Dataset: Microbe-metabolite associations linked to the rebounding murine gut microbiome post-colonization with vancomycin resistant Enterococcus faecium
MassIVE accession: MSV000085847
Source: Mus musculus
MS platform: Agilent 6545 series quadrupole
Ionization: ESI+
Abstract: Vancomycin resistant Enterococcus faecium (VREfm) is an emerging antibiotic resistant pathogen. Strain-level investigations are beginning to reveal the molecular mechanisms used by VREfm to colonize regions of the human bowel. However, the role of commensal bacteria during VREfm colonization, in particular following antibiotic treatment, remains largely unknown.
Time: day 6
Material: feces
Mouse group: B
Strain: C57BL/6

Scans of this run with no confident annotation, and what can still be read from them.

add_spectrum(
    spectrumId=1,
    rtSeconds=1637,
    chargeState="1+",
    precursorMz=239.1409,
    data={42.033: (57, "C2H4N+ loss of C10H15NO3"), 45.032: 35, 55.052: 19, 71.047: 30, 78.039: 24, 79.054: (19, "C6H7+ loss of C6H12N2O3"), 80.047: 31, 81.070: (58, "C6H9+ loss of C6H10N2O3"), 82.065: (100, "C5H8N+ loss of C7H11NO3"), 83.047: 20, 93.069: (37, "C7H9+ loss of C5H10N2O3"), 95.071: 20, 96.056: 38, 97.086: 31, 107.072: (24, "C7H9N+•"), 110.059: 59, 123.116: (20, "C9H15+ loss of C3H4N2O3"), 125.083: 37}
)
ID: Best ion formula, uncertain: C12H19N2O3+. A better scan would help confirm this. (p = 0.77).
Candidates for C12H18N2O3 [M+H]+, with the chance of each: 0.06 3-(1,2-oxazol-5-ylmethoxy)-1-oxa-8-azaspiro[4.5]decane, c1cc(COC2COC3(CCNCC3)C2)on1; 0.04 5-cyclohexyl-1,3-dimethyl-1,3-diazinane-2,4,6-trione, CN1C(=O)C(C2CCCCC2)C(=O)N(C)C1=O; 0.90 other

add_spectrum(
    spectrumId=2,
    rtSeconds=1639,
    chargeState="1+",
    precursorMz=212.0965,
    data={41.038: (50, "C3H5+ loss of C4H13NO4S"), 42.034: (5, "C2H4N+ loss of C5H14O4S"), 44.049: (14, "C2H6N+ loss of C5H12O4S"), 45.033: (19, "C2H5O+ loss of C5H13NO3S"), 46.065: (8, "C2H8N+ loss of C5H10O4S"), 58.065: (100, "C3H8N+ dimethyliminium"), 59.049: (8, "C3H7O+ loss of C4H11NO3S"), 70.065: (5, "C4H8N+ loss of C3H10O4S"), 72.081: (24, "C4H10N+ loss of C3H8O4S"), 86.096: 3, 88.076: (14, "C4H10NO+ loss of C3H8O3S"), 90.092: 2, 123.011: (5, "C3H7O3S+ loss of C4H11NO")}
)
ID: Likely C[N+](C)(CCO)CCCS(=O)(=O)[O-] (C7H18NO4S, [M]+). Likely class: Organic sulfonic acids and derivatives. (p = 0.81).
Candidates for C7H17NO4S [M]+, with the chance of each: 0.81 C[N+](C)(CCO)CCCS(=O)(=O)[O-]; 0.19 other

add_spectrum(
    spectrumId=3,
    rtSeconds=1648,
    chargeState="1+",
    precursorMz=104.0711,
    data={55.054: 4, 57.034: (56, "C3H5O+ loss of CH5NO"), 58.064: (24, "C3H8N+ loss of CH2O2"), 60.079: 14, 75.042: 9, 86.060: (100, "C4H8NO+ loss of H2O"), 104.071: (45, "precursor")}
)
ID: [M+H]+ of C4H9NO2; a weak lead is 3-aminoisobutanoic acid, CC(CN)C(=O)O or something close to it. (p = 0.69).
Candidates for C4H9NO2 [M+H]+, with the chance of each: 0.39 3-aminoisobutanoic acid, CC(CN)C(=O)O; 0.61 other

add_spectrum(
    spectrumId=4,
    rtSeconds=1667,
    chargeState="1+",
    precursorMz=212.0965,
    data={41.038: (50, "C3H5+ loss of C4H13NO4S"), 42.033: 4, 44.049: (14, "C2H6N+ loss of C5H12O4S"), 45.033: (17, "C2H5O+ loss of C5H13NO3S"), 46.065: (9, "C2H8N+ loss of C5H10O4S"), 56.049: 2, 57.057: 2, 58.065: (100, "C3H8N+ dimethyliminium"), 59.049: (8, "C3H7O+ loss of C4H11NO3S"), 70.065: 4, 72.081: (21, "C4H10N+ loss of C3H8O4S"), 86.096: 3, 88.076: (13, "C4H10NO+ loss of C3H8O3S"), 123.011: 4}
)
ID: Likely C[N+](C)(CCO)CCCS(=O)(=O)[O-] (C7H18NO4S, [M]+). (p = 0.81).
Candidates for C7H17NO4S [M]+, with the chance of each: 0.81 C[N+](C)(CCO)CCCS(=O)(=O)[O-]; 0.19 other

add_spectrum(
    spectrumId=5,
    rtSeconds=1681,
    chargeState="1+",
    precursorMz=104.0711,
    data={42.034: (6, "C2H4N+ loss of C2H6O2"), 45.057: 6, 57.034: (99, "C3H5O+ loss of CH5NO"), 58.065: (14, "C3H8N+ loss of CH2O2"), 60.082: 5, 75.043: 3, 77.013: 4, 85.941: 3, 86.060: (100, "C4H8NO+ loss of H2O"), 104.072: 25}
)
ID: [M+H]+ of C4H9NO2; a weak lead is 3-aminoisobutanoic acid, CC(CN)C(=O)O or something close to it. (p = 0.68).
Candidates for C4H9NO2 [M+H]+, with the chance of each: 0.39 3-aminoisobutanoic acid, CC(CN)C(=O)O; 0.61 other

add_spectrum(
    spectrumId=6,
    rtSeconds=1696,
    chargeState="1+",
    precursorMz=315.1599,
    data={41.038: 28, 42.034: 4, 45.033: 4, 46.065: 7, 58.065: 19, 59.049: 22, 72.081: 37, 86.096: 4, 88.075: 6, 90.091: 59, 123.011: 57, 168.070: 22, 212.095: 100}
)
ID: Fragments with one fitting formula: 90.091 C4H12NO+, 88.075 C4H10NO+, 72.081 C4H10N+, 59.049 C3H7O+, 58.065 C3H8N+, 46.065 C2H8N+, 41.038 C3H5+.

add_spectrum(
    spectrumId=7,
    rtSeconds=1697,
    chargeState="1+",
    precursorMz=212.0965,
    data={41.038: (12, "C3H5+ loss of C4H13NO4S"), 44.050: 1, 45.033: (4, "C2H5O+ loss of C5H13NO3S"), 46.065: (5, "C2H8N+ loss of C5H10O4S"), 58.065: (11, "C3H8N+ loss of C4H10O4S"), 59.049: (10, "C3H7O+ loss of C4H11NO3S"), 72.081: (24, "C4H10N+ loss of C3H8O4S"), 86.096: 1, 88.076: (3, "C4H10NO+ loss of C3H8O3S"), 90.091: (36, "C4H12NO+ loss of C3H6O3S"), 123.011: (35, "C3H7O3S+ loss of C4H11NO"), 166.053: 1, 168.069: (16, "C5H14NO3S+ loss of C2H4O"), 212.095: (100, "precursor")}
)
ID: Ion formula C7H18NO4S+; adduct and structure open. (p = 1.00).
Candidates for C7H17NO4S [M+H]+, with the chance of each: 0.30 C[N+](C)(CCO)CCCS(=O)(=O)[O-]; 0.70 other

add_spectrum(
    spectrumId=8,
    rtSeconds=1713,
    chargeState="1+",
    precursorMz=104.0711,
    data={44.057: 2, 45.032: 4, 57.034: (36, "C3H5O+ loss of CH5NO"), 58.065: (13, "C3H8N+ loss of CH2O2"), 60.083: 3, 73.064: 4, 75.046: 8, 77.014: 8, 77.039: 5, 86.060: (100, "C4H8NO+ loss of H2O"), 104.070: (21, "precursor")}
)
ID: [M+H]+ of C4H9NO2; a weak lead is 3-aminoisobutanoic acid, CC(CN)C(=O)O or something close to it. (p = 0.69).
Candidates for C4H9NO2 [M+H]+, with the chance of each: 0.39 3-aminoisobutanoic acid, CC(CN)C(=O)O; 0.61 other

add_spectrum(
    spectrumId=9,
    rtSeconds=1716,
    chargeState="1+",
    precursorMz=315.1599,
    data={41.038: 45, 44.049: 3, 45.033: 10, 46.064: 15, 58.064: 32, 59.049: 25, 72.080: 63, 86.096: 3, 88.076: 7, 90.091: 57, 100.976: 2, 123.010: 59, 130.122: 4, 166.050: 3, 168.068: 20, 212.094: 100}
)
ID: Fragments with one fitting formula: 90.091 C4H12NO+, 88.076 C4H10NO+, 72.080 C4H10N+, 59.049 C3H7O+, 45.033 C2H5O+, 41.038 C3H5+.

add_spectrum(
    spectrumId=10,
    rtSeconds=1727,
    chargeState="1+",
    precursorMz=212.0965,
    data={41.038: (13, "C3H5+ loss of C4H13NO4S"), 44.049: 1, 45.033: (4, "C2H5O+ loss of C5H13NO3S"), 46.065: (5, "C2H8N+ loss of C5H10O4S"), 58.065: (10, "C3H8N+ loss of C4H10O4S"), 59.049: (10, "C3H7O+ loss of C4H11NO3S"), 72.081: (25, "C4H10N+ loss of C3H8O4S"), 86.096: 1, 88.075: (4, "C4H10NO+ loss of C3H8O3S"), 90.091: (38, "C4H12NO+ loss of C3H6O3S"), 123.011: (35, "C3H7O3S+ loss of C4H11NO"), 166.053: 1, 168.069: (17, "C5H14NO3S+ loss of C2H4O"), 212.095: (100, "precursor")}
)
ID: Ion formula C7H18NO4S+; adduct and structure open. (p = 1.00).
Candidates for C7H17NO4S [M+H]+, with the chance of each: 0.30 C[N+](C)(CCO)CCCS(=O)(=O)[O-]; 0.70 other

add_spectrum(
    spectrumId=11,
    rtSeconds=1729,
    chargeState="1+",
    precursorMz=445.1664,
    data={58.066: 3, 112.072: (17, "C4H11NNaO+"), 144.993: 100, 234.077: 62}
)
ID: Best ion formula, uncertain: C14H34N2NaO8S2+. (p = 0.69)

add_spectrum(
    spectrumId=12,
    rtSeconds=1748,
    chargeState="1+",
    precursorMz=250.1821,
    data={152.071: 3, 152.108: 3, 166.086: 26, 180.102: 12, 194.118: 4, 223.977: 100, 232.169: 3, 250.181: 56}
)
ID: Best ion formula, uncertain: C15H24NO2+. Some main peaks are unassigned, so the spectrum may be mixed.

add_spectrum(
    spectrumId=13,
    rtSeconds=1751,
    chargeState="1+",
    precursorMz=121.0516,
    data={43.029: 2, 52.018: (3, "C3H2N+ loss of C2H3N3"), 67.029: (11, "C3H3N2+ loss of C2H2N2"), 94.040: (45, "C4H4N3+ loss of HCN"), 121.051: (100, "precursor")}
)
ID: Likely Purine, c1ncc2nc[nH]c2n1 (C5H4N4, [M+H]+). (p = 0.86).
Candidates for C5H4N4 [M+H]+, with the chance of each: 0.86 Purine, c1ncc2nc[nH]c2n1; 0.14 other

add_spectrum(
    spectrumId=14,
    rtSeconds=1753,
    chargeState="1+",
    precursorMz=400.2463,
    data={43.054: (17, "C3H7+"), 57.033: (5, "C3H5O+"), 103.039: 2, 108.905: 2, 149.096: 2, 165.139: (25, "C10H17N2+"), 193.134: (100, "C11H17N2O+")}
)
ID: Likely formula C19H30N2O6 ([M+NH4]+, ion C19H34N3O6+). A better scan would help confirm this. (p = 0.86)

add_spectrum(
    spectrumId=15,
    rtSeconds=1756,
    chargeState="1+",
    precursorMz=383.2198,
    data={43.054: (19, "C3H7+"), 57.033: (9, "C3H5O+"), 82.064: (6, "C5H8N+"), 84.080: 4, 97.087: 6, 103.039: (6, "C4H7O3+"), 107.086: (6, "C8H11+"), 110.059: 6, 124.072: 5, 124.111: 6, 135.078: 4, 136.073: 5, 148.114: 5, 149.096: (5, "C10H13O+"), 155.087: 5, 165.139: (67, "C10H17N2+"), 176.109: 4, 193.134: (100, "C11H17N2O+ loss of C8H14O5")}
)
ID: Likely formula C19H30N2O6 ([M+H]+, ion C19H31N2O6+). A better scan would help confirm this. (p = 0.84)

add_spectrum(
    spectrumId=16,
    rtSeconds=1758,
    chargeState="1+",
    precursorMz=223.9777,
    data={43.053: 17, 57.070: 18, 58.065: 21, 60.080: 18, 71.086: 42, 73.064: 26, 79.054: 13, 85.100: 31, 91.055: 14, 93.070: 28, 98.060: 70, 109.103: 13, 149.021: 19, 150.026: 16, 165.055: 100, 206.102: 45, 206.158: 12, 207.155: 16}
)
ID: Unassigned.

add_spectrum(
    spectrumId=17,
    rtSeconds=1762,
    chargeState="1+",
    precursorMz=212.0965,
    data={41.038: (14, "C3H5+ loss of C4H13NO4S"), 44.049: 1, 45.033: (4, "C2H5O+ loss of C5H13NO3S"), 46.065: (8, "C2H8N+ loss of C5H10O4S"), 58.065: (12, "C3H8N+ loss of C4H10O4S"), 59.049: (9, "C3H7O+ loss of C4H11NO3S"), 72.081: (25, "C4H10N+ loss of C3H8O4S"), 86.096: (2, "C5H12N+ loss of C2H6O4S"), 88.076: (4, "C4H10NO+ loss of C3H8O3S"), 89.060: 1, 90.091: (40, "C4H12NO+ loss of C3H6O3S"), 123.011: (36, "C3H7O3S+ loss of C4H11NO"), 130.123: 1, 166.053: 1, 168.069: (20, "C5H14NO3S+ loss of C2H4O"), 212.095: (100, "precursor")}
)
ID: Ion formula C7H18NO4S+; adduct and structure open. (p = 1.00).
Candidates for C7H17NO4S [M+H]+, with the chance of each: 0.30 C[N+](C)(CCO)CCCS(=O)(=O)[O-]; 0.70 other

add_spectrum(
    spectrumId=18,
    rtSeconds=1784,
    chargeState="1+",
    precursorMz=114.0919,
    data={41.038: (19, "C3H5+ loss of C3H7NO"), 43.054: (14, "C3H7+ loss of C3H5NO"), 44.013: (41, "CH2NO+ loss of C5H10"), 44.049: (13, "C2H6N+ loss of C4H6O"), 55.018: (11, "C3H3O+ loss of C3H9N"), 55.054: (31, "C4H7+ loss of C2H5NO"), 69.034: (13, "C4H5O+ loss of C2H7N"), 69.070: (58, "C5H9+ loss of CH3NO"), 70.064: 9, 72.080: (8, "C4H10N+ loss of C2H2O"), 77.037: 5, 79.054: (39, "C6H7+ loss of H2O + NH3"), 86.061: (71, "C4H8NO+ loss of C2H4"), 86.096: (5, "C5H12N+ loss of CO"), 96.063: 18, 96.083: 7, 97.064: 8, 114.091: (100, "precursor")}
)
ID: Likely Caprolactam, OC1=NCCCCC1 (C6H11NO, [M+H]+). (p = 0.80).
Candidates for C6H11NO [M+H]+, with the chance of each: 0.80 Caprolactam, OC1=NCCCCC1; 0.08 4-methylpiperidin-2-one, CC1CCNC(=O)C1; 0.04 Cyclohexanone oxime, ON=C1CCCCC1; 0.08 other

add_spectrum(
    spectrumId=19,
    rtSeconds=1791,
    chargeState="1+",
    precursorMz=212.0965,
    data={41.038: (11, "C3H5+ loss of C4H13NO4S"), 44.049: 1, 45.033: (6, "C2H5O+ loss of C5H13NO3S"), 46.065: (5, "C2H8N+ loss of C5H10O4S"), 58.065: (12, "C3H8N+ loss of C4H10O4S"), 59.049: (9, "C3H7O+ loss of C4H11NO3S"), 72.081: (24, "C4H10N+ loss of C3H8O4S"), 86.096: 1, 88.076: (4, "C4H10NO+ loss of C3H8O3S"), 90.091: (37, "C4H12NO+ loss of C3H6O3S"), 123.011: (37, "C3H7O3S+ loss of C4H11NO"), 130.124: 1, 166.054: 1, 168.069: (18, "C5H14NO3S+ loss of C2H4O"), 212.095: (100, "precursor")}
)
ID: Ion formula C7H18NO4S+; adduct and structure open. Likely class: Organic sulfonic acids and derivatives. (p = 1.00).
Candidates for C7H17NO4S [M+H]+, with the chance of each: 0.30 C[N+](C)(CCO)CCCS(=O)(=O)[O-]; 0.70 other

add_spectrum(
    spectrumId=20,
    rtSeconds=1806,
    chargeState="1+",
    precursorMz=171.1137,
    data={55.055: 2, 56.048: 3, 57.057: 8, 84.080: (7, "C5H10N+ loss of C3H5NO2"), 99.081: 2, 108.081: (13, "C7H10N+ loss of CH5NO2"), 125.070: 2, 125.107: (100, "C7H13N2+ loss of CH2O2"), 154.085: 9, 171.112: (22, "precursor")}
)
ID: Likely formula C8H14N2O2 ([M+H]+, ion C8H15N2O2+). (p = 0.89)

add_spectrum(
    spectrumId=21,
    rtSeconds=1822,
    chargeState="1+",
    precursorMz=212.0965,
    data={41.038: (44, "C3H5+ loss of C4H13NO4S"), 42.034: (5, "C2H4N+ loss of C5H14O4S"), 44.049: (15, "C2H6N+ loss of C5H12O4S"), 45.033: (21, "C2H5O+ loss of C5H13NO3S"), 46.065: (8, "C2H8N+ loss of C5H10O4S"), 57.057: 4, 58.065: (100, "C3H8N+ dimethyliminium"), 59.049: (5, "C3H7O+ loss of C4H11NO3S"), 70.065: (5, "C4H8N+ loss of C3H10O4S"), 72.081: (20, "C4H10N+ loss of C3H8O4S"), 88.076: (14, "C4H10NO+ loss of C3H8O3S"), 123.011: (5, "C3H7O3S+ loss of C4H11NO")}
)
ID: Likely C[N+](C)(CCO)CCCS(=O)(=O)[O-] (C7H18NO4S, [M]+). (p = 0.81).
Candidates for C7H17NO4S [M]+, with the chance of each: 0.81 C[N+](C)(CCO)CCCS(=O)(=O)[O-]; 0.19 other

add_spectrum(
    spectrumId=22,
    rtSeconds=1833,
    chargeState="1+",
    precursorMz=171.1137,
    data={56.050: 4, 57.057: 5, 57.071: 3, 58.065: 3, 69.070: 2, 72.045: 3, 83.085: 3, 84.081: (4, "C5H10N+ loss of C3H5NO2"), 98.096: 2, 108.080: (19, "C7H10N+ loss of CH5NO2"), 109.089: 2, 111.093: 5, 125.107: (100, "C7H13N2+ loss of CH2O2"), 126.092: 3, 154.087: 4, 171.114: (13, "precursor")}
)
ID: Likely formula C8H14N2O2 ([M+H]+, ion C8H15N2O2+). (p = 0.88)

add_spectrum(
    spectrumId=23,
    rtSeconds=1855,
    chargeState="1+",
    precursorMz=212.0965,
    data={41.038: (53, "C3H5+ loss of C4H13NO4S"), 42.034: (4, "C2H4N+ loss of C5H14O4S"), 44.049: (13, "C2H6N+ loss of C5H12O4S"), 45.033: (21, "C2H5O+ loss of C5H13NO3S"), 46.065: (9, "C2H8N+ loss of C5H10O4S"), 57.057: 3, 58.065: (100, "C3H8N+ dimethyliminium"), 59.049: (9, "C3H7O+ loss of C4H11NO3S"), 70.064: 4, 72.080: (21, "C4H10N+ loss of C3H8O4S"), 86.096: 2, 88.076: (16, "C4H10NO+ loss of C3H8O3S"), 90.090: 3, 123.011: 3}
)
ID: Likely C[N+](C)(CCO)CCCS(=O)(=O)[O-] (C7H18NO4S, [M]+). (p = 0.81).
Candidates for C7H17NO4S [M]+, with the chance of each: 0.81 C[N+](C)(CCO)CCCS(=O)(=O)[O-]; 0.19 other
